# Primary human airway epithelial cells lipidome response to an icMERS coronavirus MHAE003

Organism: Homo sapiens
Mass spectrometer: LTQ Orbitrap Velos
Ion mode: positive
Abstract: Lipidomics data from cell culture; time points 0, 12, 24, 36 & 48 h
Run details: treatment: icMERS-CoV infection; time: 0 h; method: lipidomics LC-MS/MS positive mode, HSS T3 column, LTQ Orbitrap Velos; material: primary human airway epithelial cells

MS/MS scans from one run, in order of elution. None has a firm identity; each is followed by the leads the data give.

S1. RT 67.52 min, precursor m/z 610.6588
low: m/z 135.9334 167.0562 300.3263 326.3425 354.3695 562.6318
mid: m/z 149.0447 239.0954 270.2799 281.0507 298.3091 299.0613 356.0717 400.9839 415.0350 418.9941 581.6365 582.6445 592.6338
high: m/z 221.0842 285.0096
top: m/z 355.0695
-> Likely siloxane background ion.

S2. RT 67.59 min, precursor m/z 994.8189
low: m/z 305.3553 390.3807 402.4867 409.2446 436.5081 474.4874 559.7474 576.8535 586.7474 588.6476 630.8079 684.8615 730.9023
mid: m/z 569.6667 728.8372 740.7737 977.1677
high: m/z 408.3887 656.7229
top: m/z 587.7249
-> Best ion formula, uncertain: C59H113NO8P+. This scan alone may not settle the call.

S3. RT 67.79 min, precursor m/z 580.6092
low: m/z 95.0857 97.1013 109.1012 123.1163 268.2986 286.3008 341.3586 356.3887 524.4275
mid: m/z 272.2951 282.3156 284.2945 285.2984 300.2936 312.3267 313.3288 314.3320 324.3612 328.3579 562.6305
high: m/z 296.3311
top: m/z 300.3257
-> Likely inorganic or metal-containing ion. This scan alone may not settle the call.

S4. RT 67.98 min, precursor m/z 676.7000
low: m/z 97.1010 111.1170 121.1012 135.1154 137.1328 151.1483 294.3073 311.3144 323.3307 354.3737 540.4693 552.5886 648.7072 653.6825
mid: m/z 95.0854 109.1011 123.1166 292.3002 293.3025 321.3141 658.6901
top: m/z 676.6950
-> Mass differences fit H2O to 658.6901, CO to 648.7072. Low-mass fragments fit 151.1483 C11H19+, 137.1328 C10H17+, 123.1166 C9H15+, 121.1012 C9H13+, 111.1170 C8H15+, 109.1011 C8H13+, 97.1010 C7H13+, 95.0854 C7H11+. No formula scored well. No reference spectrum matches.

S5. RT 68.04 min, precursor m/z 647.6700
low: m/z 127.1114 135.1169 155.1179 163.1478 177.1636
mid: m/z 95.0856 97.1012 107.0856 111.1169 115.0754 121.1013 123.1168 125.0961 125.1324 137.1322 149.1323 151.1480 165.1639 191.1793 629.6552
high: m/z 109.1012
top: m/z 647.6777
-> Formula candidates: C44H87O2+ (score 0.78, explains 97%). The first would be C44H86O2 as [M+H]+. Assuming C44H87O2+: assigned ions: 629.6552 C44H85O+, 191.1793 C14H23+, 177.1636 C13H21+, 165.1639 C12H21+, 163.1478 C12H19+, 151.1480 C11H19+, 149.1323 C11H17+, 137.1322 C10H17+, 135.1169 C10H15+, 127.1114 C8H15O+, 125.1324 C9H17+, 125.0961 C8H13O+, 123.1168 C9H15+, 121.1013 C9H13+, 115.0754 C6H11O2+, 111.1169 C8H15+, 109.1012 C8H13+, 107.0856 C8H11+, 97.1012 C7H13+, 95.0856 C7H11+. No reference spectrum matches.

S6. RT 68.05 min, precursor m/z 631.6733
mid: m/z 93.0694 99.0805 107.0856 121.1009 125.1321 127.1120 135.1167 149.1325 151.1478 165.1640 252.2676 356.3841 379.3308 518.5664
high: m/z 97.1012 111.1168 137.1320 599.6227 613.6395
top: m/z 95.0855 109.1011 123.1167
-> Low-mass fragments fit 165.1640 C12H21+, 151.1478 C11H19+, 149.1325 C11H17+, 137.1320 C10H17+, 135.1167 C10H15+, 127.1120 C8H15O+, 125.1321 C9H17+, 123.1167 C9H15+, 121.1009 C9H13+, 111.1168 C8H15+, 109.1011 C8H13+, 107.0856 C8H11+, 97.1012 C7H13+, 95.0855 C7H11+, 93.0694 C7H9+. Formula candidates: C44H87O+ (score 0.37, explains 79%). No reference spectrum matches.

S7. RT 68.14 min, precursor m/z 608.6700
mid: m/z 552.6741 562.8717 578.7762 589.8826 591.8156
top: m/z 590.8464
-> Best ion formula, uncertain: C41H86NO+. This scan alone may not settle the call.

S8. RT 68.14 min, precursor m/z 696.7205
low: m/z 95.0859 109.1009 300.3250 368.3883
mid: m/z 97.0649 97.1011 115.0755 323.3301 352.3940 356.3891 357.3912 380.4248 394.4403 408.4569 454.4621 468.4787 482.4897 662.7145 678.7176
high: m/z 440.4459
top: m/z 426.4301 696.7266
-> Low-mass fragments fit 97.1011 C7H13+. Formula candidates: C45H94NO3+ (score 0.40, explains 92%). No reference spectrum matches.

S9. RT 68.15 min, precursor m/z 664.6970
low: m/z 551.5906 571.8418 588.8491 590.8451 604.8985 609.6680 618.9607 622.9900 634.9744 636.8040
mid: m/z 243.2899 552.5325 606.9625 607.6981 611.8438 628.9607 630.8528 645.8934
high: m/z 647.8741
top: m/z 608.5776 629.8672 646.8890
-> Best ion formula, uncertain: C44H90NO2+. This scan alone may not settle the call. Some main peaks are unassigned, so the spectrum may be mixed.

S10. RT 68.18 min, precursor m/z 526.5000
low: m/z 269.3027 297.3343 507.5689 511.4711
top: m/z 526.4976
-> Likely inorganic or metal-containing ion. This scan alone may not settle the call.

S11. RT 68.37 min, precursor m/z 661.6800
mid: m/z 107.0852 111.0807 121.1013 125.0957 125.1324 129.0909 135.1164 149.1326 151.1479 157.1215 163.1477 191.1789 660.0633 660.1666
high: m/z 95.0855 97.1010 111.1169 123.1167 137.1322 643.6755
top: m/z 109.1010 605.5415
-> Low-mass fragments fit 163.1477 C12H19+, 151.1479 C11H19+, 149.1326 C11H17+, 137.1322 C10H17+, 135.1164 C10H15+, 125.1324 C9H17+, 123.1167 C9H15+, 121.1013 C9H13+, 111.1169 C8H15+, 111.0807 C7H11O+, 109.1010 C8H13+, 107.0852 C8H11+, 97.1010 C7H13+, 95.0855 C7H11+. No formula scored well. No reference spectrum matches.

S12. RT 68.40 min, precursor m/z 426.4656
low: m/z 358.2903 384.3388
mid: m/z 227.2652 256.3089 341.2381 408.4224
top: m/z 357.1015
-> Composition C28H60NO+; not identified further. This scan alone may not settle the call. Some main peaks are unassigned, so the spectrum may be mixed.

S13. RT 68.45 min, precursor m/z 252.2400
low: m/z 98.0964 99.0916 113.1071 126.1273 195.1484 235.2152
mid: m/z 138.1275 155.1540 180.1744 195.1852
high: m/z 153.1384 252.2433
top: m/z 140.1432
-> C15H30N3+; most likely C15H29N3 as [M+H]+. No structure assigned.
Peak assignments: 138.1275: C9H16N+ | 140.1432: C9H18N+ | 153.1384: C9H17N2+ loss of C6H13N | 155.1540: C9H19N2+ loss of C6H11N | 180.1744: C12H22N+ loss of C3H8N2 | 195.1852: C12H23N2+ loss of C3H7N | 252.2433: C15H30N3+ precursor

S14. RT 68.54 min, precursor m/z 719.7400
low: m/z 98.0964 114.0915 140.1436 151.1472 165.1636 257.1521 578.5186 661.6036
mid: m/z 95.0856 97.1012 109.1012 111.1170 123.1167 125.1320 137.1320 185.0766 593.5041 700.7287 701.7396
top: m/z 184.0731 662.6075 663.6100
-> Low-mass fragments fit 137.1320 C10H17+, 125.1320 C9H17+, 123.1167 C9H15+, 111.1170 C8H15+, 109.1012 C8H13+, 97.1012 C7H13+, 95.0856 C7H11+. No formula scored well. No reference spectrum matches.

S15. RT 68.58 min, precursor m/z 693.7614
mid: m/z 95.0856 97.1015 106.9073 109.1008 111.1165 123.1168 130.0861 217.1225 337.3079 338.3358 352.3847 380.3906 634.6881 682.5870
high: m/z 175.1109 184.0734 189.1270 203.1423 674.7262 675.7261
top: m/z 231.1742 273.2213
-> Low-mass fragments fit 123.1168 C9H15+, 111.1165 C8H15+, 109.1008 C8H13+, 97.1015 C7H13+, 95.0856 C7H11+. No formula scored well. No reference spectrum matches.

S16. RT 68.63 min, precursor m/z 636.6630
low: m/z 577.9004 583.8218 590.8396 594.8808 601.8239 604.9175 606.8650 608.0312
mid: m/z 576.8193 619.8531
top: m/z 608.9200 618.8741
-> Composition C42H86NO2+; not identified further. This scan alone may not settle the call.

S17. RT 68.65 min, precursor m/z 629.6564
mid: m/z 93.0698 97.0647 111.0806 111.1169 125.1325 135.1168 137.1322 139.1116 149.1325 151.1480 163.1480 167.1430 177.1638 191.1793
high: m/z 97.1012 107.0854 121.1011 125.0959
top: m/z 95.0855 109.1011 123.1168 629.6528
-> Low-mass fragments fit 163.1480 C12H19+, 151.1480 C11H19+, 149.1325 C11H17+, 137.1322 C10H17+, 135.1168 C10H15+, 125.1325 C9H17+, 123.1168 C9H15+, 121.1011 C9H13+, 111.1169 C8H15+, 109.1011 C8H13+, 107.0854 C8H11+, 97.1012 C7H13+, 95.0855 C7H11+, 93.0698 C7H9+. Formula candidates: C44H85O+ (score 0.42, explains 100%). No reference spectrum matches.

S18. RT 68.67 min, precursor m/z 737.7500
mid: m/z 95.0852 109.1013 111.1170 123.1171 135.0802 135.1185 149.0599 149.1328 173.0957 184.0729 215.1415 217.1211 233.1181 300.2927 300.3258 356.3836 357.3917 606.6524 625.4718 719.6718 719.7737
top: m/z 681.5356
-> Low-mass fragments fit 149.1328 C11H17+, 123.1171 C9H15+, 111.1170 C8H15+, 109.1013 C8H13+, 95.0852 C7H11+. No formula scored well. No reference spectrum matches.

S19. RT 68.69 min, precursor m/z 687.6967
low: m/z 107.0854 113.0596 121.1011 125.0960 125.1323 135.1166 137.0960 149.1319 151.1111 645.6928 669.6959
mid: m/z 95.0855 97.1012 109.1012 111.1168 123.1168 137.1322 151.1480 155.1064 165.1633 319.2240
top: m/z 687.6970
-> Low-mass fragments fit 165.1633 C12H21+, 151.1480 C11H19+, 149.1319 C11H17+, 137.1322 C10H17+, 135.1166 C10H15+, 125.1323 C9H17+, 123.1168 C9H15+, 121.1011 C9H13+, 111.1168 C8H15+, 109.1012 C8H13+, 107.0854 C8H11+, 97.1012 C7H13+, 95.0855 C7H11+. No formula scored well. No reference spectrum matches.

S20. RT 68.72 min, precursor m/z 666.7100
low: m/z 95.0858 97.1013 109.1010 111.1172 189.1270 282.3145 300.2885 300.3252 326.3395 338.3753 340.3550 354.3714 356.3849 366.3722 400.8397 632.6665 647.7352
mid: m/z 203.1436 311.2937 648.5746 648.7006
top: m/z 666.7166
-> Best ion formula, uncertain: C44H92NO2+.
Peak assignments: 95.0858: C7H11+ | 97.1013: C7H13+ | 109.1010: C8H13+ | 111.1172: C8H15+ | 282.3145: C19H40N+ | 300.2885: C18H38NO2+ | 300.3252: C19H42NO+ | 311.2937: C20H39O2+ | 326.3395: C21H44NO+ | 340.3550: C22H46NO+ | 354.3714: C23H48NO+ | 366.3722: C24H48NO+ | 632.6665: C43H86NO+ loss of CH6O | 648.7006: C44H90NO+ loss of H2O | 666.7166: C44H92NO2+ precursor

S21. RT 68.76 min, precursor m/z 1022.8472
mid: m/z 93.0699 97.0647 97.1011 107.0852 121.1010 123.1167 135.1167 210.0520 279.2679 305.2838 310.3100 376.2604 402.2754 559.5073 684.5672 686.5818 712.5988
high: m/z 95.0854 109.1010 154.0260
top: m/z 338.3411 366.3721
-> Best ion formula, uncertain: C68H112NO5+. This ion alone may not settle the call.
Peak assignments: 93.0699: C7H9+ | 95.0854: C7H11+ | 97.0647: C6H9O+ | 97.1011: C7H13+ | 107.0852: C8H11+ | 109.1010: C8H13+ | 121.1010: C9H13+ | 123.1167: C9H15+ | 135.1167: C10H15+ | 154.0260: C7H6O4+• | 210.0520: C10H10O5+• | 279.2679: C19H35O+ | 305.2838: C21H37O+ | 310.3100: C20H40NO+ | 338.3411: C22H44NO+ | 366.3721: C24H48NO+ | 376.2604: C23H36O4+• | 402.2754: C25H38O4+•

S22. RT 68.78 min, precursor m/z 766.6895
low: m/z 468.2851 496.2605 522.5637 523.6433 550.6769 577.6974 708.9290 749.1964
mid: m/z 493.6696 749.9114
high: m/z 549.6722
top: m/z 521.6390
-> Best ion formula, uncertain: C47H92NO6+.
